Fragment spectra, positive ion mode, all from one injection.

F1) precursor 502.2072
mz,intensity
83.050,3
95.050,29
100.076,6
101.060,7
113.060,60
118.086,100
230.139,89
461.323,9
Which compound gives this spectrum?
Formula candidates: C26H32NO9+, score 0.74. Assuming C26H32NO9+: assigned ions: 230.139 C11H20NO4+, 113.060 C6H9O2+, 101.060 C5H9O2+, 95.050 C6H7O+. It comes off at 5.7 min.

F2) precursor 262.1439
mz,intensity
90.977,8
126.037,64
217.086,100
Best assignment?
Ion formula probably C15H20NO3+. It comes off at 5.8 min.
Assigned peaks: 217.086: C13H13O3+ (loss of C2H7N)

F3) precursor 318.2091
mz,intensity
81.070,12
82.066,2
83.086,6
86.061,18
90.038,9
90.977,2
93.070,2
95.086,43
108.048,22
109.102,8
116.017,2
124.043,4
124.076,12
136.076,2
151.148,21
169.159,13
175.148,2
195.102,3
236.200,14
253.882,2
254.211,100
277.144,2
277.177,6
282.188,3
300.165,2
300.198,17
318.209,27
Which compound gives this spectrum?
Likely formula C16H31NO3S ([M+H]+, ion C16H32NO3S+). It comes off at 5.7 min.
Assigned peaks: 81.070: C6H9+ | 83.086: C6H11+ | 86.061: C4H8NO+ | 90.038: C3H8NS+ | 95.086: C7H11+ | 108.048: C3H10NOS+ | 109.102: C8H13+ | 124.043: C3H10NO2S+ | 124.076: C7H10NO+ | 151.148: C11H19+ | 169.159: C11H21O+ | 236.200: C15H26NO+ (loss of CH6O2S) | 254.211: C15H28NO2+ (loss of CH4OS) | 300.198: C16H30NO2S+ (loss of H2O) | 318.209: C16H32NO3S+ (precursor)

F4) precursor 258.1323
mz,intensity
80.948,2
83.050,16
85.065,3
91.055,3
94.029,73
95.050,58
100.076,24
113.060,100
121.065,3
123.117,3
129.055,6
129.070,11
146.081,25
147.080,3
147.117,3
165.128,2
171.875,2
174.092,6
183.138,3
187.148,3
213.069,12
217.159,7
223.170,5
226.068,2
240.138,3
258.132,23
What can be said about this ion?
Small ions: 146.081 C6H12NO3+, 129.070 C10H9+, 113.060 C6H9O2+, 100.076 C5H10NO+, 95.050 C6H7O+, 94.029 C5H4NO+, 83.050 C5H7O+. Formula candidates: C12H20NO5+, score 0.34. It comes off at 5.6 min.

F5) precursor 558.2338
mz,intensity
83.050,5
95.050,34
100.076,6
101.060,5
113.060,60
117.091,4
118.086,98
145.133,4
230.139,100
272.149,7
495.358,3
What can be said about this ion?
Ion formula probably C29H36NO10+. It comes off at 5.7 min.
Assigned peaks: 83.050: C5H7O+ | 95.050: C6H7O+ | 100.076: C5H10NO+ | 101.060: C5H9O2+ | 113.060: C6H9O2+ | 118.086: C5H12NO2+ | 230.139: C11H20NO4+ | 272.149: C13H22NO5+

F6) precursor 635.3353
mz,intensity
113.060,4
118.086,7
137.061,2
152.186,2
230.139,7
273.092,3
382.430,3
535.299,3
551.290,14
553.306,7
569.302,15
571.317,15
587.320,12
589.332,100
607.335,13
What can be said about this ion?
Mass differences fit CH2O2 to 589.332, CH2O2 + H2O to 571.317. Small ions: 118.086 C5H12NO2+. It comes off at 5.6 min.

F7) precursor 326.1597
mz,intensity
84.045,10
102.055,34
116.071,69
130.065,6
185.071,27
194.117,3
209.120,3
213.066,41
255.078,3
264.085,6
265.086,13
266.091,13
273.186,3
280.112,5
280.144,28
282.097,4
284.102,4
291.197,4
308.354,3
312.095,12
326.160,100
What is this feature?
Small ions: 130.065 C9H8N+, 116.071 C5H10NO2+, 102.055 C4H8NO2+, 84.045 C4H6NO+. It comes off at 5.8 min.

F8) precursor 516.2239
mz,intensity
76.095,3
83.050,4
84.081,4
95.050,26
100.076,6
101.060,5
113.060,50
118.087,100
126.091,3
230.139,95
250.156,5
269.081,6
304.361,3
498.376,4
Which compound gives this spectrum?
[M+H]+ of C27H33NO9; a weak lead is Actinoflavoside, CC(O)C(C)C(=O)NC1CC(Oc2cc(CO)c3c(c2O)OC(c2ccccc2)CC3=O)OC(C)C1O or something close to it. It comes off at 5.7 min.
Possible structures for C27H33NO9 [M+H]+ (probability): Actinoflavoside, CC(O)C(C)C(=O)NC1CC(Oc2cc(CO)c3c(c2O)OC(c2ccccc2)CC3=O)OC(C)C1O, p=0.33 | other, p=0.67
Assigned peaks: 95.050: C6H7O+ | 100.076: C5H10NO+ | 101.060: C5H9O2+ | 113.060: C6H9O2+ | 118.087: C5H12NO2+ | 230.139: C11H20NO4+ | 269.081: C16H13O4+

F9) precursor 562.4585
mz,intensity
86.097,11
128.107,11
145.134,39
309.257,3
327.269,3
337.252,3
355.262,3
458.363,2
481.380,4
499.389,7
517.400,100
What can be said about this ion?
Mass differences fit C2H7N to 517.400. Small ions: 128.107 C7H14NO+, 86.097 C5H12N+. Formula candidates: C33H60N3O4+, score 0.38. It comes off at 5.7 min.

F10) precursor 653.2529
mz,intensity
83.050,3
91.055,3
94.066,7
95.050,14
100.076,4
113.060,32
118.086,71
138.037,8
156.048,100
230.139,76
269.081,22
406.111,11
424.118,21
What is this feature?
Small ions: 118.086 C5H12NO2+, 113.060 C6H9O2+, 95.050 C6H7O+, 94.066 C6H8N+. It comes off at 5.8 min.

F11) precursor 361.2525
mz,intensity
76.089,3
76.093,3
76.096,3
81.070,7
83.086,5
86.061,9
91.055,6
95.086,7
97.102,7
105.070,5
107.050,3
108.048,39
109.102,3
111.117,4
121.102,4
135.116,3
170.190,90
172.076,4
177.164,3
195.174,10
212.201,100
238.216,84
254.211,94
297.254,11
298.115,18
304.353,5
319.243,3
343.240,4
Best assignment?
Small ions: 170.190 C11H24N+, 105.070 C8H9+, 97.102 C7H13+, 95.086 C7H11+, 91.055 C7H7+, 86.061 C4H8NO+, 81.070 C6H9+. Formula candidates: C18H37N2O3S+, score 0.45. It comes off at 5.8 min.

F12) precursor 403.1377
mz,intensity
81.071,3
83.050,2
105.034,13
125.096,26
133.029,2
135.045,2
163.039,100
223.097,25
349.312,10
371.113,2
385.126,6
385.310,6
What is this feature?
Ion formula probably C21H23O8+. Another ion of the same compound would help confirm this. It comes off at 5.7 min.
Assigned peaks: 105.034: C7H5O+ | 125.096: C8H13O+ | 163.039: C9H7O3+ | 223.097: C12H15O4+ | 385.126: C21H21O7+ (loss of H2O)

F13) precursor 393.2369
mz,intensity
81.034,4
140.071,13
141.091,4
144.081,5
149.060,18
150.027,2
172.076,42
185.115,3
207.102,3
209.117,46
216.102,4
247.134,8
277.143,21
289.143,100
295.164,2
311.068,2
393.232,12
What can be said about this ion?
Small ions: 144.081 C10H10N+. Formula candidates: C21H33N2O5+, score 0.10. It comes off at 5.7 min.

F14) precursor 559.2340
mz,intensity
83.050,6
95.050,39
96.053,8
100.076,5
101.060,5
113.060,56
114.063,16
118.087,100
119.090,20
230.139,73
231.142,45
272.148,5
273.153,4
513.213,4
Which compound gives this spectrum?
Ion formula probably C29H36NO10+. The selected precursor is its M+1 isotope peak. It comes off at 5.7 min.

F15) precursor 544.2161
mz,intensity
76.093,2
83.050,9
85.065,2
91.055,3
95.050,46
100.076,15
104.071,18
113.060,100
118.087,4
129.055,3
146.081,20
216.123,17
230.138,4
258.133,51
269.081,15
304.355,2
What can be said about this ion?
Small ions: 146.081 C6H12NO3+, 113.060 C6H9O2+, 104.071 C4H10NO2+, 100.076 C5H10NO+, 95.050 C6H7O+, 83.050 C5H7O+. Formula candidates: C28H34NO10+, score 0.12. It comes off at 5.6 min.

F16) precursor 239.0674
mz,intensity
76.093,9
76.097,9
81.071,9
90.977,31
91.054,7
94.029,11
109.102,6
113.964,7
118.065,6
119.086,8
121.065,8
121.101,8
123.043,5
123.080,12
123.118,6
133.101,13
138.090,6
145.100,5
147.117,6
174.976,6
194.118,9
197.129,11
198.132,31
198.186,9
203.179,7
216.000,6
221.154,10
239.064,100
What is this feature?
Small ions: 121.065 C8H9O+, 119.086 C9H11+, 94.029 C5H4NO+, 91.054 C7H7+, 81.071 C6H9+. It comes off at 5.7 min.

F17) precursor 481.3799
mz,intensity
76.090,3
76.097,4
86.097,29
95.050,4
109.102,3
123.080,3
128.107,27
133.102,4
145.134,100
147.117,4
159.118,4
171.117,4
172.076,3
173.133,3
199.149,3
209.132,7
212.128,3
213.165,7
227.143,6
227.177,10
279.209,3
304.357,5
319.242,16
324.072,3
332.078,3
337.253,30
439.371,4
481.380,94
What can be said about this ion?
Ion formula probably C31H49N2O2+. It comes off at 5.6 min.
Assigned peaks: 86.097: C5H12N+ | 95.050: C6H7O+ | 128.107: C7H14NO+ | 145.134: C7H17N2O+ | 171.117: C13H15+ | 209.132: C16H17+ | 213.165: C16H21+ | 227.143: C16H19O+ | 319.242: C24H31+ | 337.253: C24H33O+ | 481.380: C31H49N2O2+ (precursor)

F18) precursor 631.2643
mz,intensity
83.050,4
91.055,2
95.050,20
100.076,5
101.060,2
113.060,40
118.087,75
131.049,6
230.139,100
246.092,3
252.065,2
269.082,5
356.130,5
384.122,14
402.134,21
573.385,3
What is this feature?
Small ions: 118.087 C5H12NO2+, 113.060 C6H9O2+, 95.050 C6H7O+. It comes off at 5.7 min.

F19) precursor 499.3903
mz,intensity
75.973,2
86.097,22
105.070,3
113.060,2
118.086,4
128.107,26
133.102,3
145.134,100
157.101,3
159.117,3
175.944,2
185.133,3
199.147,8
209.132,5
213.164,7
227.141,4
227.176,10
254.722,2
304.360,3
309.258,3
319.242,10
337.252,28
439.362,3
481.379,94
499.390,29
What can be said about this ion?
Ion formula probably C31H51N2O3+. It comes off at 5.6 min.
Assigned peaks: 86.097: C5H12N+ | 118.086: C5H12NO2+ | 128.107: C7H14NO+ | 145.134: C7H17N2O+ | 199.147: C15H19+ | 209.132: C16H17+ | 213.164: C16H21+ | 227.176: C12H23N2O2+ | 337.252: C24H33O+ | 481.379: C31H49N2O2+ (loss of H2O) | 499.390: C31H51N2O3+ (precursor)

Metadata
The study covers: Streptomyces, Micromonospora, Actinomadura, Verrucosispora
Instrument: Q Exactive
Study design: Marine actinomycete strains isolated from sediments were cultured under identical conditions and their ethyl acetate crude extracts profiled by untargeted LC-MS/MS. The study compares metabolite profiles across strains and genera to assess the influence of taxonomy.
This injection: time: 7 days; medium: medium A1; extract: ethyl acetate; method: Q Exactive, C18, positive mode; strain: PTE-028; material: bacterial culture crude extract
Title: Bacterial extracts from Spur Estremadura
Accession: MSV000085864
